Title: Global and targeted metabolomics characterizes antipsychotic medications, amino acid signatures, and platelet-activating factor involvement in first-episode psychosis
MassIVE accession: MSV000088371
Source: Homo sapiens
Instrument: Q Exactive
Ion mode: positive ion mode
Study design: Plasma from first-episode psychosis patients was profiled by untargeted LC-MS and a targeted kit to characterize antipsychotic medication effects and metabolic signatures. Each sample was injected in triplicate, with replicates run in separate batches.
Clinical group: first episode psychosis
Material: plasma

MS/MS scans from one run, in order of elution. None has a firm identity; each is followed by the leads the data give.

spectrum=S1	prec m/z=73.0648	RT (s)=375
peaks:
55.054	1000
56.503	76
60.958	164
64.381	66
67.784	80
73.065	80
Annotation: C4H9O+; most likely C4H8O as [M+H]+. No structure assigned. Estimated probability 0.95.
Peaks: 55.054 C4H7+ (H2O lost) | 73.065 precursor
Structure candidates for C4H8O [M+H]+, most likely first: 34% Tetrahydrofuran, C1CCOC1 | 8% Butanone, CCC(C)=O | 6% 2-methylpropanal, CC(C)C=O | 3% Cyclobutanol, OC1CCC1 | 49% something else

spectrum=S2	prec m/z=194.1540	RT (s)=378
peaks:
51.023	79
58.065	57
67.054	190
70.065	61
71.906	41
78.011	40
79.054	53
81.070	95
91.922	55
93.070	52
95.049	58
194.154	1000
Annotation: Ion formula probably C12H20NO+. This scan alone may not settle the call. Estimated probability 0.88.
Peaks: 51.023 C4H3+ (C8H17NO lost) | 58.065 C3H8N+ (C9H12O lost) | 67.054 C5H7+ (C7H13NO lost) | 70.065 C4H8N+ (C8H12O lost) | 79.054 C6H7+ (C6H13NO lost) | 81.070 C6H9+ (C6H11NO lost) | 93.070 C7H9+ (C5H11NO lost) | 95.049 C6H7O+ (C6H13N lost) | 194.154 precursor

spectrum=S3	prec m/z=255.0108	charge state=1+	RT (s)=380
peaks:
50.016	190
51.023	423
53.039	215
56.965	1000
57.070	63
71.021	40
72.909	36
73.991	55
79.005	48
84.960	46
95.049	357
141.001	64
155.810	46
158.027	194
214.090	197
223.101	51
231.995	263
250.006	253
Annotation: Small ions: 53.039 C4H5+, 51.023 C4H3+.

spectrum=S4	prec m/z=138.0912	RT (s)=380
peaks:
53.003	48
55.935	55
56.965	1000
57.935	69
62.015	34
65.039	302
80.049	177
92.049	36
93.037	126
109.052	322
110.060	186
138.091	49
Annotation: Composition C8H12NO+; not identified further. Much of the strong signal is not assigned to this ion.

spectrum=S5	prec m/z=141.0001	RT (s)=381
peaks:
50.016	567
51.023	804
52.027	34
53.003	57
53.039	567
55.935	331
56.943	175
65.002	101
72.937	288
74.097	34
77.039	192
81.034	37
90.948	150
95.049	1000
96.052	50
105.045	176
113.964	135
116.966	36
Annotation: Composition C6H5O2S+; not identified further. Much of the strong signal is not assigned to this ion.

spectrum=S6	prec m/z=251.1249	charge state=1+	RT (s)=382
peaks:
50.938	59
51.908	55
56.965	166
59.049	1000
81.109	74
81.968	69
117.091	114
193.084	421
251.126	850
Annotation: Ion formula probably C12H20NaO4+. Estimated probability 0.87.
Peaks: 59.049 C3H7O+ (C9H13NaO3 lost) | 117.091 C6H13O2+ (C6H7NaO2 lost) | 193.084 C9H14NaO3+ (C3H6O lost) | 251.126 precursor
Structure candidates for C12H20O4 [M+Na]+, most likely first: 22% bis(2-methylpropyl) (E)-but-2-enedioate, CC(C)COC(=O)C=CC(=O)OCC(C)C | 3% 2-methoxyethyl 2-acetylcyclohexane-1-carboxylate, COCCOC(=O)C1CCCCC1C(C)=O | 75% something else

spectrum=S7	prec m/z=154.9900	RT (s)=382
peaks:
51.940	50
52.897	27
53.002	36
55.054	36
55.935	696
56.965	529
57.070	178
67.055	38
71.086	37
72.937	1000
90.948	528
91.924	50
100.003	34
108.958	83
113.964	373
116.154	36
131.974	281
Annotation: Reads as inorganic or metal-containing ion. Estimated probability 0.80.

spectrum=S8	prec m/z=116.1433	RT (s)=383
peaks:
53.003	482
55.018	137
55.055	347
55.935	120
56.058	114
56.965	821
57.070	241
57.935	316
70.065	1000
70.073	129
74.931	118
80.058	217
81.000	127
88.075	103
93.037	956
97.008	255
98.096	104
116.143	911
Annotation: Neutral losses: C3H9N to 57.070. Small ions: 57.070 C4H9+.

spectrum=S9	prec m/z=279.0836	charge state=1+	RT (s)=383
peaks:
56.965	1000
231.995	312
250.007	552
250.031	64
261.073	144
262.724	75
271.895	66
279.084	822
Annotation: Likely calcium adduct ion: CaC12H19N2OS+. Estimated probability 0.59.

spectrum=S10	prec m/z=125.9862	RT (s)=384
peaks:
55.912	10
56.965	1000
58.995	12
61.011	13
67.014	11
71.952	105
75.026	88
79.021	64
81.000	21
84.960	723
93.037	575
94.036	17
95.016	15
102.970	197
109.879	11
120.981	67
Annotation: Reads as inorganic or metal-containing ion. Estimated probability 0.80.

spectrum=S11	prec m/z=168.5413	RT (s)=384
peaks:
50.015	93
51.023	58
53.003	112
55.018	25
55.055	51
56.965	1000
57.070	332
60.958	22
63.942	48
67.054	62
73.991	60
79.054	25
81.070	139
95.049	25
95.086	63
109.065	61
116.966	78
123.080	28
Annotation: Unassigned.

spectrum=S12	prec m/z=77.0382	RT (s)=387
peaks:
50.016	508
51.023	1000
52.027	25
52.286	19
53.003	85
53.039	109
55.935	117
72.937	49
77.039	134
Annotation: Ion formula probably C6H5+. Estimated probability 0.67.
Peaks: 50.016 C4H2+• | 51.023 C4H3+ (C2H2 lost) | 77.039 precursor

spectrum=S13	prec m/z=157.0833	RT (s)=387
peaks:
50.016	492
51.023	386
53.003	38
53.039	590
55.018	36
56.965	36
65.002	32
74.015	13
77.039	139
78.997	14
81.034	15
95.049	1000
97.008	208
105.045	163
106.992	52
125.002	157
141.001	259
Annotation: Ion formula probably C6H14NaO3+. This spectrum alone may not be enough to confirm it.

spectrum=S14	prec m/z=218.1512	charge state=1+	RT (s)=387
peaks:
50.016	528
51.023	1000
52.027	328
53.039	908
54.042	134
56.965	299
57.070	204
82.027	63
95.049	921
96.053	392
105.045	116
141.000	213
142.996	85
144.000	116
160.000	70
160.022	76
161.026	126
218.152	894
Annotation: C12H21NNaO+; most likely C12H21NO as [M+Na]+. No structure assigned. Another ion of the same compound would help confirm this. Estimated probability 0.70.
Peaks: 50.016 C4H2+• | 51.023 C4H3+ (C8H18NNaO lost) | 53.039 C4H5+ (C8H16NNaO lost) | 57.070 C4H9+ (C8H12NNaO lost) | 82.027 C2H5NNaO+ (C10H16 lost) | 95.049 C6H7O+ (C6H14NNa lost) | 218.152 precursor

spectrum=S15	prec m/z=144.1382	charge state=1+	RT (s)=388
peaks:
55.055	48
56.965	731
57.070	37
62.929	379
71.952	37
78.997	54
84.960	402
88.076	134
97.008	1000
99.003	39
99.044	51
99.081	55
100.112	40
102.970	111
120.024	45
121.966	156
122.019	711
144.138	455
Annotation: Composition C8H18NO+; not identified further. This scan alone may not settle the call. Much of the strong signal is not assigned to this ion.

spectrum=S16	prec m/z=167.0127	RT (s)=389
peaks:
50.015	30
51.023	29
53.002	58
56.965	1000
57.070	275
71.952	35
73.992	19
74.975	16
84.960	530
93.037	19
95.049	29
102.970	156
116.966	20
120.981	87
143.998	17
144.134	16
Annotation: Reads as inorganic or metal-containing ion. Estimated probability 0.80.

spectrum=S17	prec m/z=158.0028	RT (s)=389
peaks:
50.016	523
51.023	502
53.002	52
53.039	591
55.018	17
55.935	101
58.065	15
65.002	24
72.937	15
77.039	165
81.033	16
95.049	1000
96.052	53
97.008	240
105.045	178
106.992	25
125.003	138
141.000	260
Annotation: No confident match or formula.

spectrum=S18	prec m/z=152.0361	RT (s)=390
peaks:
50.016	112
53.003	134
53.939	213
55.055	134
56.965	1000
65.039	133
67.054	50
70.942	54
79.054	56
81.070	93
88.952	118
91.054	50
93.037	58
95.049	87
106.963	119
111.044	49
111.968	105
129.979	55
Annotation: Small ions: 65.039 C5H5+, 55.055 C4H7+.

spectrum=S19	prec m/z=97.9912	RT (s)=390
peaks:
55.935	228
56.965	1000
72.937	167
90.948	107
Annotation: Reads as inorganic or metal-containing ion. Estimated probability 0.80.

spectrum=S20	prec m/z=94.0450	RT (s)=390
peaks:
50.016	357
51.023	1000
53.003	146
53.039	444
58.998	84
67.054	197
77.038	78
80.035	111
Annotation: No confident match or formula.

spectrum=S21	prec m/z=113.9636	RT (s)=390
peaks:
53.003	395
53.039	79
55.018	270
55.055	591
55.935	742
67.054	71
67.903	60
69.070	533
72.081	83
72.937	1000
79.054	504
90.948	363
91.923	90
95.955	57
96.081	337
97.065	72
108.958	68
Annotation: Likely iron adduct ion: FeC2H4NO+. Estimated probability 0.93.

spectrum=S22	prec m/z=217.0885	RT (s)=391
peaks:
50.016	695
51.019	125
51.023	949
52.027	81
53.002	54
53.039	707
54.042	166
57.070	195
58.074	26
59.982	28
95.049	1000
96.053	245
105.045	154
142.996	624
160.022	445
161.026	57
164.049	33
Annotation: Small ions: 95.049 C6H7O+, 57.070 C4H9+, 53.039 C4H5+, 51.023 C4H3+. Ranked ion formulas (unconfirmed): C10H17O3S+, score 0.19.

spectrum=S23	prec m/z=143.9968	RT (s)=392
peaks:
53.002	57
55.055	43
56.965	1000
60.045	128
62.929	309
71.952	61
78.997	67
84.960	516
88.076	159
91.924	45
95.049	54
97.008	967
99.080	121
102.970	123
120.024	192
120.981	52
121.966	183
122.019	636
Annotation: Reads as inorganic or metal-containing ion. This scan alone may not settle the call. Estimated probability 0.78.

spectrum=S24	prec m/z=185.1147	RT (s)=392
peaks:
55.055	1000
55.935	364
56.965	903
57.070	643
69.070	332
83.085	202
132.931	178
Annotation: Ion formula probably C8H18NaO3+. This scan alone may not settle the call. Estimated probability 0.74.
Peaks: 55.055 C4H7+ (C4H11NaO3 lost) | 57.070 C4H9+ (C4H9NaO3 lost) | 69.070 C5H9+ (C3H9NaO3 lost) | 83.085 C6H11+ (C2H7NaO3 lost)

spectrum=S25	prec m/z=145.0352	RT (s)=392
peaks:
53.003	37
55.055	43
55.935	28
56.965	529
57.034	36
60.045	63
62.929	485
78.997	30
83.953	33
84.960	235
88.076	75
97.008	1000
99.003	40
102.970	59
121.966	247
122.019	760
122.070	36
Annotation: Unassigned.
